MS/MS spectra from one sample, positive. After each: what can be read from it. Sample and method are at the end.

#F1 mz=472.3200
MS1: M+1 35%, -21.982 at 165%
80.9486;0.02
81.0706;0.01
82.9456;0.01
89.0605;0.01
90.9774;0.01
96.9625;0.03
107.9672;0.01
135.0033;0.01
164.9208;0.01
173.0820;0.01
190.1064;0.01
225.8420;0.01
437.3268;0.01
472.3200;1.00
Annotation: By mass alone: 173.0820 C8H13O4+, 89.0605 C4H9O2+, 81.0706 C6H9+. Often a marker: 89.0605 (polyethylene glycol unit); isomers are possible. Formula: undetermined. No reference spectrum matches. It comes off at 6.5 min. Collision energy 27.5.

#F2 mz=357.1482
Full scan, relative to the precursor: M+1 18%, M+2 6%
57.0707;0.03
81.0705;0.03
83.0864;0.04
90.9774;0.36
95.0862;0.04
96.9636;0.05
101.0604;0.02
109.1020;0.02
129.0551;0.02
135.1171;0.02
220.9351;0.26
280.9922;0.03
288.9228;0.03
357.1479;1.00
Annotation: By mass alone: 129.0551 C6H9O3+, 109.1020 C8H13+, 101.0604 C5H9O2+, 95.0862 C7H11+, 83.0864 C6H11+, 81.0705 C6H9+, 57.0707 C4H9+. Formula: undetermined. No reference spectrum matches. It comes off at 6.4 min. Collision energy 27.5.

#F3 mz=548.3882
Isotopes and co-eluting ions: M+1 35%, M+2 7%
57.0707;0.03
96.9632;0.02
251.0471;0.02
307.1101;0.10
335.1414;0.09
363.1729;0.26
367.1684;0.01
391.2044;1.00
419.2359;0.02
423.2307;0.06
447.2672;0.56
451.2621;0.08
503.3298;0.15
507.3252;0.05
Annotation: Ranked ion formulas (unconfirmed): C32H55NO4P+ (score 0.32, explains 74%). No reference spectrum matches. It comes off at 6.4 min. Collision energy 27.5.

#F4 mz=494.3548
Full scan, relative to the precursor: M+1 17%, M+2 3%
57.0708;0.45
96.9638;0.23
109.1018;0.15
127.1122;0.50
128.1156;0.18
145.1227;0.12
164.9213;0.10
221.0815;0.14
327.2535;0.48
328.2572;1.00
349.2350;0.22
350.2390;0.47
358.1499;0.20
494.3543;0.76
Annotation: Composition C27H50NaO6+; not identified further. What was isolated is the M+1 isotope of that ion. It comes off at 6.5 min. Collision energy 27.5.

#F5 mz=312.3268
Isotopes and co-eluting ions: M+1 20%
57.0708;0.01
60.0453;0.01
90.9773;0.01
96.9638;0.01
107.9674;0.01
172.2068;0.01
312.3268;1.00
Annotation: Ion formula probably C20H42NO+. This spectrum alone may not be enough to confirm it. It comes off at 6.7 min. Collision energy 27.5.

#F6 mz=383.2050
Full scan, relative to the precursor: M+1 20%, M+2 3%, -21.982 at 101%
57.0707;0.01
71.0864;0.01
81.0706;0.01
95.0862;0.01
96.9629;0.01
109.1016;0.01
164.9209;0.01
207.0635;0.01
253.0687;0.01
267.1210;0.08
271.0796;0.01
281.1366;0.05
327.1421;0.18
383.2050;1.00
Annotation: Likely Tributyl citrate, CCCCOC(=O)CC(O)(CC(=O)OCCCC)C(=O)OCCCC (C18H32O7, [M+Na]+). It comes off at 6.7 min. Collision energy 27.5.
Peaks:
71.0864 = C5H11+
81.0706 = C6H9+
95.0862 = C7H11+
109.1016 = C8H13+
207.0635 = C9H12NaO4+
253.0687 = C10H14NaO6+
267.1210 = C12H20NaO5+
281.1366 = C13H22NaO5+
327.1421 = C14H24NaO7+ (C4H8 lost)
383.2050 = precursor
Structure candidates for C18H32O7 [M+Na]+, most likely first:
Tributyl citrate, CCCCOC(=O)CC(O)(CC(=O)OCCCC)C(=O)OCCCC, p=0.89
tris(2-methylpropyl) 2-hydroxypropane-1,2,3-tricarboxylate, CC(C)COC(=O)CC(O)(CC(=O)OCC(C)C)C(=O)OCC(C)C, p=0.06
not listed, p=0.05

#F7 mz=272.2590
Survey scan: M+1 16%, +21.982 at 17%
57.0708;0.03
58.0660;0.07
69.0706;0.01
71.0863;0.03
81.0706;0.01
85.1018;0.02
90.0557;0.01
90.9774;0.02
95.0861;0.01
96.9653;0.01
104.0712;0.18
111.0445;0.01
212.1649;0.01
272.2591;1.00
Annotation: [M+H]+ of C16H33NO2; a weak lead is 2-(Dodecyldimethylammonio)acetate, CCCCCCCCCCCC[N+](C)(C)CC(=O)[O-] or something close to it. It comes off at 6.5 min. Collision energy 27.5.
Peaks:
57.0708 = C4H9+
58.0660 = C3H8N+
71.0863 = C5H11+
81.0706 = C6H9+
85.1018 = C6H13+
90.0557 = C3H8NO2+
95.0861 = C7H11+
104.0712 = C4H10NO2+
272.2591 = precursor
Structure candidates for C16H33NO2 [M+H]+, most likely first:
2-(Dodecyldimethylammonio)acetate, CCCCCCCCCCCC[N+](C)(C)CC(=O)[O-], p=0.70
not listed, p=0.30

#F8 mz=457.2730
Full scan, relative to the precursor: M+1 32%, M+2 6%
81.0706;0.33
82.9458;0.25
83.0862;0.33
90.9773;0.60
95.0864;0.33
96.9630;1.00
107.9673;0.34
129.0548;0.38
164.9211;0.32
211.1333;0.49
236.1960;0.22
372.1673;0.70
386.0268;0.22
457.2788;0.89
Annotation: By mass alone: 95.0864 C7H11+, 83.0862 C6H11+, 81.0706 C6H9+. Formula: undetermined. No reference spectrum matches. It comes off at 6.4 min. Collision energy 27.5.

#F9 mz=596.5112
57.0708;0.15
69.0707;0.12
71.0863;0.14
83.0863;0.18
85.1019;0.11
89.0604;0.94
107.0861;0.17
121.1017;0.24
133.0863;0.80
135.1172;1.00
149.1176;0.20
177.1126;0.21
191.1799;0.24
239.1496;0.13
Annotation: [M+NH4]+ of C32H66O8; a weak lead is CCCCCCCCCCCCCCCCCCOCCOCCOCCOCCOCCOCCOCCO or something close to it. The spectrum may be mixed. It comes off at 6.3 min. Collision energy 27.5.
Peaks:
57.0708 = C4H9+
69.0707 = C5H9+
71.0863 = C5H11+
83.0863 = C6H11+
85.1019 = C6H13+
107.0861 = C8H11+
191.1799 = C14H23+
239.1496 = C10H23O6+
Structure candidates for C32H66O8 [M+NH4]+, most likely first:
CCCCCCCCCCCCCCCCCCOCCOCCOCCOCCOCCOCCOCCO, p=0.51
not listed, p=0.49

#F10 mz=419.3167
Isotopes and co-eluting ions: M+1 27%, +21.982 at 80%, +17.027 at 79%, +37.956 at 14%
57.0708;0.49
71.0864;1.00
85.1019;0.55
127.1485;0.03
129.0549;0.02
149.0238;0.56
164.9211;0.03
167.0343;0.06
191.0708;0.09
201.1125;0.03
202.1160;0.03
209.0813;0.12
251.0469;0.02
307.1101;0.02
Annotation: Ranked ion formulas (unconfirmed): C26H43O4+ (score 0.89, explains 66%). The first would be C26H42O4 as [M+H]+. Under C26H43O4+: peaks explained: 209.0813 C11H13O4+, 191.0708 C11H11O3+, 167.0343 C8H7O4+, 149.0238 C8H5O3+, 85.1019 C6H13+, 71.0864 C5H11+, 57.0708 C4H9+. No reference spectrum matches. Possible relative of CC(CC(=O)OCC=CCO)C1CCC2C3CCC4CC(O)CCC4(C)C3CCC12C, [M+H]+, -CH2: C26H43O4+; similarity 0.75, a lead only. It comes off at 6.4 min. Collision energy 27.5.

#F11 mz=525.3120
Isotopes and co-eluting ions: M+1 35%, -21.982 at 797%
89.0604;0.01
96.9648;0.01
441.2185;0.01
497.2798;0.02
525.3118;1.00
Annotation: Composition C30H47NaO4P+; not identified further. This ion alone may not settle the call. It comes off at 6.5 min. Collision energy 27.5.

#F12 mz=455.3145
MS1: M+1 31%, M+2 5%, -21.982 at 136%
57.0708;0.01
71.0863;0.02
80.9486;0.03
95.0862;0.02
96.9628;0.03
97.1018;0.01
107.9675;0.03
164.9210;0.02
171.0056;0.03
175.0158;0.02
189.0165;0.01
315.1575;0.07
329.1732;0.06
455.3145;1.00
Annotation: [M+Na]+ of C27H44O4; a weak lead is 2-O-decyl 1-O-nonyl benzene-1,2-dicarboxylate, CCCCCCCCCCOC(=O)c1ccccc1C(=O)OCCCCCCCCC or something close to it. Likely class: Benzene and substituted derivatives. It comes off at 6.7 min. Collision energy 27.5.
Peaks:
57.0708 = C4H9+
71.0863 = C5H11+
95.0862 = C7H11+
97.1018 = C7H13+
189.0165 = C8H6NaO4+
315.1575 = C17H24NaO4+
329.1732 = C18H26NaO4+
455.3145 = precursor
Structure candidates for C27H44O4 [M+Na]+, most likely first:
2-O-decyl 1-O-nonyl benzene-1,2-dicarboxylate, CCCCCCCCCCOC(=O)c1ccccc1C(=O)OCCCCCCCCC, p=0.16
CC(C)CCCCCCCOC(=O)c1ccccc1C(=O)OCCCCCCC(C)C, p=0.07
2-O-(8-methylnonyl) 1-O-nonyl benzene-1,2-dicarboxylate, CCCCCCCCCOC(=O)c1ccccc1C(=O)OCCCCCCCC(C)C, p=0.05
1-O-decyl 2-O-(7-methyloctyl) benzene-1,2-dicarboxylate, CCCCCCCCCCOC(=O)c1ccccc1C(=O)OCCCCCCC(C)C, p=0.03
not listed, p=0.69

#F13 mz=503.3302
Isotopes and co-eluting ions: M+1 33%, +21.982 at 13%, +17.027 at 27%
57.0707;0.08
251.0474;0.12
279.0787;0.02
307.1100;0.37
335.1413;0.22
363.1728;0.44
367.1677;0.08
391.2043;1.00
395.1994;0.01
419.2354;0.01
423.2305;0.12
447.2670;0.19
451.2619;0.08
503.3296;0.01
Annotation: Tentatively bis(2,4-ditert-butylphenyl) ethyl phosphate, CCOP(=O)(Oc1ccc(C(C)(C)C)cc1C(C)(C)C)Oc1ccc(C(C)(C)C)cc1C(C)(C)C (C30H47O4P, [M+H]+). It comes off at 6.4 min. Collision energy 27.5.
Peaks:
57.0707 = C4H9+
251.0474 = C12H12O4P+
307.1100 = C16H20O4P+
335.1413 = C18H24O4P+
363.1728 = C20H28O4P+
391.2043 = C22H32O4P+
447.2670 = C26H40O4P+ (C4H8 lost)
503.3296 = precursor
Structure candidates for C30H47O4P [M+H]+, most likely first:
bis(2,4-ditert-butylphenyl) ethyl phosphate, CCOP(=O)(Oc1ccc(C(C)(C)C)cc1C(C)(C)C)Oc1ccc(C(C)(C)C)cc1C(C)(C)C, p=0.66
not listed, p=0.34

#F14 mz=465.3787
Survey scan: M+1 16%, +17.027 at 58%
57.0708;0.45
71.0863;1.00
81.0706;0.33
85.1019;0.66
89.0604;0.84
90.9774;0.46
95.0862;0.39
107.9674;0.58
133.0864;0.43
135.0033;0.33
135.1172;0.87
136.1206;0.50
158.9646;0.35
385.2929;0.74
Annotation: Ion formula probably C25H53O7+. This spectrum alone may not be enough to confirm it. It comes off at 6.4 min. Collision energy 27.5.
Peaks:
57.0708 = C4H9+
71.0863 = C5H11+
81.0706 = C6H9+
85.1019 = C6H13+
95.0862 = C7H11+
Structure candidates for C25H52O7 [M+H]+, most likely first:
CCCCCCCCCCCCCOCCOCCOCCOCCOCCOCCO, p=0.29
CC(C)CCCCCCCCCCOCCOCCOCCOCCOCCOCCO, p=0.04
not listed, p=0.67

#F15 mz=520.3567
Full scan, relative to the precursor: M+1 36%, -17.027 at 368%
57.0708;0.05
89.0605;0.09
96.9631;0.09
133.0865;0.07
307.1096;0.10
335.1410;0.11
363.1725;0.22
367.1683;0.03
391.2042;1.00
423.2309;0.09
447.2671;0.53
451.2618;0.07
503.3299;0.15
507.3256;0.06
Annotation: Tentatively bis(2,4-ditert-butylphenyl) ethyl phosphate, CCOP(=O)(Oc1ccc(C(C)(C)C)cc1C(C)(C)C)Oc1ccc(C(C)(C)C)cc1C(C)(C)C (C30H47O4P, [M+NH4]+). It comes off at 6.4 min. Collision energy 27.5.
Peaks:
57.0708 = C4H9+
391.2042 = C22H32O4P+
447.2671 = C26H40O4P+ (C4H11N lost)
503.3299 = C30H48O4P+ (NH3 lost)
Structure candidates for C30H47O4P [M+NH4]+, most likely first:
bis(2,4-ditert-butylphenyl) ethyl phosphate, CCOP(=O)(Oc1ccc(C(C)(C)C)cc1C(C)(C)C)Oc1ccc(C(C)(C)C)cc1C(C)(C)C, p=0.60
not listed, p=0.40

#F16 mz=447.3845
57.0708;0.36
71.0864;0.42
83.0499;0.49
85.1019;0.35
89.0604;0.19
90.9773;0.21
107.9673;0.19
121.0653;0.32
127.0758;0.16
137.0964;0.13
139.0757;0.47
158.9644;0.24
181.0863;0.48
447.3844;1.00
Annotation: Ion formula probably C29H51O3+. The spectrum may be mixed. It comes off at 6.6 min. Collision energy 27.5.
Peaks:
57.0708 = C4H9+
71.0864 = C5H11+
83.0499 = C5H7O+
85.1019 = C6H13+
121.0653 = C8H9O+
127.0758 = C7H11O2+
137.0964 = C9H13O+
139.0757 = C8H11O2+
181.0863 = C10H13O3+
447.3844 = precursor
Structure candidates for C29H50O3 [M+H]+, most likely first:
CC1=C(C)C(=O)C2(CCC(C)CCCC(C)CCCC(C)CCCC(C)C)OC2(C)C1=O, p=0.15
Tocopherylquinone, CC1=C(C)C(=O)C(CCC(C)(O)CCCC(C)CCCC(C)CCCC(C)C)=C(C)C1=O, p=0.10
CC1=C(C)C2=C(CCC(C)(CCCC(C)CCCC(C)CCCC(C)C)O2)C(C)(O)C1=O, p=0.08
CC1=C(C)C(C)(O)C(=O)C2=C1OC(C)(CCCC(C)CCCC(C)CCCC(C)C)CC2, p=0.04
not listed, p=0.63

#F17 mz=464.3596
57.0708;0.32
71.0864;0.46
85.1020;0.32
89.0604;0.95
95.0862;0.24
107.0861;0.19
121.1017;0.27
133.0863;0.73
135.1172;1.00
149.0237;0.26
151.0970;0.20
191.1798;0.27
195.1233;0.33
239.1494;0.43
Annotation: Ion formula probably C24H50NO7+. This spectrum alone may not be enough to confirm it. The spectrum may be mixed. It comes off at 6.7 min. Collision energy 27.5.
Peaks:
57.0708 = C4H9+
71.0864 = C5H11+
85.1020 = C6H13+
95.0862 = C7H11+
107.0861 = C8H11+
149.0237 = C8H5O3+
151.0970 = C6H15O4+
191.1798 = C14H23+
195.1233 = C8H19O5+
239.1494 = C10H23O6+
Structure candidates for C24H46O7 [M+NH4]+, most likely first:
Tetraethylene glycol di(2-ethylhexanoate), CCCCC(CC)C(=O)OCCOCCOCCOCCOC(=O)C(CC)CCCC, p=0.48
2-[2-[2-(2-octanoyloxyethoxy)ethoxy]ethoxy]ethyl octanoate, CCCCCCCC(=O)OCCOCCOCCOCCOC(=O)CCCCCCC, p=0.03
not listed, p=0.49

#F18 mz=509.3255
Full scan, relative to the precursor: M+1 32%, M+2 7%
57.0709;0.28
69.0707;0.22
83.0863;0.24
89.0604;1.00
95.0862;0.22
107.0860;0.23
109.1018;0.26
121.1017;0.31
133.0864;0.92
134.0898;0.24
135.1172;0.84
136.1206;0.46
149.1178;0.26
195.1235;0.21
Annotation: Ion formula probably C27H50KO6+. It comes off at 6.5 min. Collision energy 27.5.
Peaks:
57.0709 = C4H9+
69.0707 = C5H9+
83.0863 = C6H11+
95.0862 = C7H11+
107.0860 = C8H11+
109.1018 = C8H13+
195.1235 = C8H19O5+

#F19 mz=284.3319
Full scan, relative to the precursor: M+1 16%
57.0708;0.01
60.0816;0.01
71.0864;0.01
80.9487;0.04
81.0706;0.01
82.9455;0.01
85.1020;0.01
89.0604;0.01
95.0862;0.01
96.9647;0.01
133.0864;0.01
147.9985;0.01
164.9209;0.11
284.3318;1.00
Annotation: Ion formula probably C19H42N+. This spectrum alone may not be enough to confirm it. It comes off at 6.5 min. Collision energy 27.5.

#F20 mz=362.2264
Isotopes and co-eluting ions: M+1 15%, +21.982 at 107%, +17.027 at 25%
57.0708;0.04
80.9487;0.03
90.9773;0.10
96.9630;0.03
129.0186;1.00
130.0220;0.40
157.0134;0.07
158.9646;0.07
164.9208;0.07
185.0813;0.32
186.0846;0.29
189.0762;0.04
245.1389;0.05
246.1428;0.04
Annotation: Likely Tributyl citrate, CCCCOC(=O)CC(O)(CC(=O)OCCCC)C(=O)OCCCC (C18H32O7, [M+H]+). What was isolated is the M+1 isotope of that ion. It comes off at 6.7 min. Collision energy 27.5.

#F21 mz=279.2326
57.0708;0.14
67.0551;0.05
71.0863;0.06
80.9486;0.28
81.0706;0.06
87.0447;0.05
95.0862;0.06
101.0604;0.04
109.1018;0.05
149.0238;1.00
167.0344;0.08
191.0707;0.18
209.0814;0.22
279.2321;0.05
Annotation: Composition C18H31O2+; not identified further. This ion alone may not settle the call. Some main peaks are unassigned, so the spectrum may be mixed. The spectrum may be mixed. It comes off at 6.3 min. Collision energy 27.5.

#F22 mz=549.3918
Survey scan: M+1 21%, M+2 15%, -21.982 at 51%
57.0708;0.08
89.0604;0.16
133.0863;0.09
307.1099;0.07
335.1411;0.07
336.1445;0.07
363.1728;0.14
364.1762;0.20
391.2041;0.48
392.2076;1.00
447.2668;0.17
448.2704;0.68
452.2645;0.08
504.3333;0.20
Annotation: By mass alone: 133.0863 C6H13O3+, 89.0604 C4H9O2+, 57.0708 C4H9+. Often a marker: 89.0604 (polyethylene glycol unit); isomers are possible. Formula: undetermined. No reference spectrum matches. It comes off at 6.5 min. Collision energy 27.5.

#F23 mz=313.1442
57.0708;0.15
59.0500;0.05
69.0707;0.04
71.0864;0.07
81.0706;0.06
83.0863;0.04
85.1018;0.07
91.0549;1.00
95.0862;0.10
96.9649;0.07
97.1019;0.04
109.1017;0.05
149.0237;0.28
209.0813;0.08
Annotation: [M+H]+ of C19H20O4; probably Benzyl butyl phthalate, CCCCOC(=O)c1ccccc1C(=O)OCc1ccccc1 or a near isomer. Likely class: Benzene and substituted derivatives. The spectrum may be mixed. It comes off at 6.4 min. Collision energy 27.5.
Peaks:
57.0708 = C4H9+
59.0500 = C3H7O+
69.0707 = C5H9+
71.0864 = C5H11+
81.0706 = C6H9+
83.0863 = C6H11+
85.1018 = C6H13+
91.0549 = C7H7+
95.0862 = C7H11+
97.1019 = C7H13+
109.1017 = C8H13+
149.0237 = C8H5O3+
209.0813 = C11H13O4+
Structure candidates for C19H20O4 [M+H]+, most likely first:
Benzyl butyl phthalate, CCCCOC(=O)c1ccccc1C(=O)OCc1ccccc1, p=0.87
not listed, p=0.13

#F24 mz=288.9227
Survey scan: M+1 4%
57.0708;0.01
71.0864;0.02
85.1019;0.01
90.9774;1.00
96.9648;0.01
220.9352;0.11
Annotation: Reads as inorganic or metal-containing ion. It comes off at 6.7 min. Collision energy 27.5.

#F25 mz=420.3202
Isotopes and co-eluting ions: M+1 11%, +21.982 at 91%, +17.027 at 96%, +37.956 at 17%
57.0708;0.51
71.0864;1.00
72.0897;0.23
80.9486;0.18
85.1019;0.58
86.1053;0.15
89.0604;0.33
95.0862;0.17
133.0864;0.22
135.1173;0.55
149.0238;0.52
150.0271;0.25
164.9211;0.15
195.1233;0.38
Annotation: [M+H]+ of C26H42O4; a weak lead is Diisononyl phthalate, CC(C)CCCCCCOC(=O)c1ccccc1C(=O)OCCCCCCC(C)C or something close to it. What was isolated is the M+1 isotope of that ion. It comes off at 6.6 min. Collision energy 27.5.

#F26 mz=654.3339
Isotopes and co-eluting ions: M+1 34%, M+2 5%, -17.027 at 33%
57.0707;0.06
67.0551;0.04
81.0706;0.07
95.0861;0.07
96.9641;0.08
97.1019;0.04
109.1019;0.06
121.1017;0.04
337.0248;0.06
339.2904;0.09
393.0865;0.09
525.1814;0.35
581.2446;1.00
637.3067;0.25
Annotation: Ion formula probably C33H54NO8P2+. This spectrum alone may not be enough to confirm it. It comes off at 6.7 min. Collision energy 27.5.
Peaks:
57.0707 = C4H9+
67.0551 = C5H7+
81.0706 = C6H9+
95.0861 = C7H11+
97.1019 = C7H13+
109.1019 = C8H13+
337.0248 = C11H15O8P2+
339.2904 = C21H39O3+
525.1814 = C25H35O8P2+
581.2446 = C29H43O8P2+ (C4H11N lost)
637.3067 = C33H51O8P2+ (NH3 lost)
Structure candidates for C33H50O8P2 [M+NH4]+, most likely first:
CC(C)(C)c1ccc(OP2(=O)OCC3(CO2)COP(=O)(Oc2ccc(C(C)(C)C)cc2C(C)(C)C)OC3)c(C(C)(C)C)c1, p=0.34
not listed, p=0.66

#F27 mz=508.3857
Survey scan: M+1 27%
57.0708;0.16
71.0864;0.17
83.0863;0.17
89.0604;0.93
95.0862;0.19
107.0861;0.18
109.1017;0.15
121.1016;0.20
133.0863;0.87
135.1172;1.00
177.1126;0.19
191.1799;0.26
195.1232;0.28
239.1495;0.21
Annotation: Ion C26H54NO8+, likely [M+NH4]+ of C26H50O8; structure open. It comes off at 6.5 min. Collision energy 27.5.
Peaks:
57.0708 = C4H9+
71.0864 = C5H11+
83.0863 = C6H11+
89.0604 = C4H9O2+
95.0862 = C7H11+
107.0861 = C8H11+
109.1017 = C8H13+
133.0863 = C6H13O3+
177.1126 = C8H17O4+
191.1799 = C14H23+
195.1232 = C8H19O5+
239.1495 = C10H23O6+

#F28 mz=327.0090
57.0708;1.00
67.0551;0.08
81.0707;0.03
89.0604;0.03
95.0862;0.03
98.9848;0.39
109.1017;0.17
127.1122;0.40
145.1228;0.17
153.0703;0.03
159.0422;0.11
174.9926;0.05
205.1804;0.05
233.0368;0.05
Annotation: Ion formula probably C9H19Cl3O4P+. The spectrum may be mixed. It comes off at 6.7 min. Collision energy 27.5.
Peaks:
57.0708 = C4H9+
67.0551 = C5H7+
109.1017 = C8H13+
127.1122 = C8H15O+

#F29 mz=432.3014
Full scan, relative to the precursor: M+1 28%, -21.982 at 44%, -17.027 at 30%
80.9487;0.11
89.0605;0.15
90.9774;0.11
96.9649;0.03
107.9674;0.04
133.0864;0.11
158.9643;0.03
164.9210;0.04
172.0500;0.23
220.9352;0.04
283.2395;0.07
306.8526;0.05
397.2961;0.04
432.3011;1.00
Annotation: By mass alone: 133.0864 C6H13O3+, 89.0605 C4H9O2+. Often a marker: 133.0864 (polyethylene glycol unit), 89.0605 (polyethylene glycol unit); isomers are possible. Formula: undetermined. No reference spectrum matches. It comes off at 6.4 min. Collision energy 27.5.

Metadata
Organism or sample type: Homo sapiens
Instrument: Thermo Q Exactive Orbitrap
Study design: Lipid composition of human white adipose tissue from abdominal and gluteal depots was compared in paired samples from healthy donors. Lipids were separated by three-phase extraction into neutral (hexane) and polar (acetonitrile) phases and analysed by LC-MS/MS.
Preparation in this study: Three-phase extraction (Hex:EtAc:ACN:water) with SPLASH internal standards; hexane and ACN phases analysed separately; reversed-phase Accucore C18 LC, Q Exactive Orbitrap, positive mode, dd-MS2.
Run details: clinical group: healthy; material: adipose tissue; extract: hexane phase (neutral lipids); chromatography: Reversed phase; Thermo Accucore C18 (150 x 2.1mm,2.6um)
Title: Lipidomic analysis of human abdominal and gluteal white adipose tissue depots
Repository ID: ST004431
